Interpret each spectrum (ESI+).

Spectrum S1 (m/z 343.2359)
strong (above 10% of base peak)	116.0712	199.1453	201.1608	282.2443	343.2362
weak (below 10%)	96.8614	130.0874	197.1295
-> Formula candidates: C16H31N4O4+, score 0.58. If right, neutral C16H30N4O4, [M+H]+. Assuming C16H31N4O4+: fragment formulas: 201.1608 C10H21N2O2+, 199.1453 C10H19N2O2+, 197.1295 C10H17N2O2+, 130.0874 C6H12NO2+, 116.0712 C5H10NO2+. It comes off at 2.8 min.

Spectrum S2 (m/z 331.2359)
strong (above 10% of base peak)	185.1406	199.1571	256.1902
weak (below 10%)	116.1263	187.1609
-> Formula candidates: C15H31N4O4+, score 0.46. It comes off at 2.8 min.

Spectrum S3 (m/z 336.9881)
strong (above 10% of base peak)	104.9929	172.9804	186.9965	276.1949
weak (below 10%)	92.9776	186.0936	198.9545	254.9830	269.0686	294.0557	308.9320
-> Reads as inorganic or metal-containing ion. This scan alone may not settle the call. Estimated probability 0.78. It comes off at 2.8 min.

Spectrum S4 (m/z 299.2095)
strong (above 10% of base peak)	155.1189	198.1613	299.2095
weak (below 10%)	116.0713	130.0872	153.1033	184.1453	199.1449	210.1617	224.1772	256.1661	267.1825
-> Formula candidates: C14H27N4O3+, score 0.71. If right, neutral C14H26N4O3, [M+H]+. Assuming C14H27N4O3+: fragments: 267.1825 C13H23N4O2+, 256.1661 C12H22N3O3+, 210.1617 C11H20N3O+, 198.1613 C10H20N3O+, 184.1453 C9H18N3O+, 155.1189 C8H15N2O+, 153.1033 C8H13N2O+, 116.0713 C5H10NO2+. It comes off at 2.7 min.

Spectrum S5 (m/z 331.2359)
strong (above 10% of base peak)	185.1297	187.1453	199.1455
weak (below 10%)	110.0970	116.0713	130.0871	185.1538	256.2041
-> Formula candidates: C15H31N4O4+, score 0.84. If right, neutral C15H30N4O4, [M+H]+. Assuming C15H31N4O4+: fragment formulas: 199.1455 C10H19N2O2+, 187.1453 C9H19N2O2+, 185.1297 C9H17N2O2+, 116.0713 C5H10NO2+, 110.0970 C7H12N+. It comes off at 2.8 min.

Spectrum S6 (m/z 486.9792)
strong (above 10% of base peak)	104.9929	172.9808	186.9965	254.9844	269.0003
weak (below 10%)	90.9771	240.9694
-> Probably not a sample metabolite as such: salt cluster ion, C10H12O10F3Na6+. Estimated probability 0.77. It comes off at 2.7 min.

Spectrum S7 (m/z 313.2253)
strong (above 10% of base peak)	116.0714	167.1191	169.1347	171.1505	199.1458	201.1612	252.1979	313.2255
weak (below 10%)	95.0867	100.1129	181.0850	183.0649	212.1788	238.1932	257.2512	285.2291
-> Formula candidates: C15H29N4O3+, score 0.24. Small ions: 171.1505 C9H19N2O+, 169.1347 C9H17N2O+, 167.1191 C9H15N2O+, 116.0714 C5H10NO2+. It comes off at 2.8 min.

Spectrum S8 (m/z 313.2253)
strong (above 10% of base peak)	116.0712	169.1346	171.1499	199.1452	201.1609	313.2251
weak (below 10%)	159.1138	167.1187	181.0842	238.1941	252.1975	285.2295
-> Formula candidates: C15H29N4O3+, score 0.64. If right, neutral C15H28N4O3, [M+H]+. Assuming C15H29N4O3+: fragment formulas: 285.2295 C14H29N4O2+, 201.1609 C10H21N2O2+, 199.1452 C10H19N2O2+, 171.1499 C9H19N2O+, 169.1346 C9H17N2O+, 167.1187 C9H15N2O+, 116.0712 C5H10NO2+. It comes off at 2.6 min.

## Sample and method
Source: Homo sapiens
Acquired on: LTQ Orbitrap Velos
Study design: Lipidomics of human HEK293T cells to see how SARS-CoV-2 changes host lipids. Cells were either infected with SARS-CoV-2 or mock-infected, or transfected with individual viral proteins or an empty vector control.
Strain: HEK293T
Treatment: viral protein E plasmid
Time: 48 h
Material: cells
Dataset: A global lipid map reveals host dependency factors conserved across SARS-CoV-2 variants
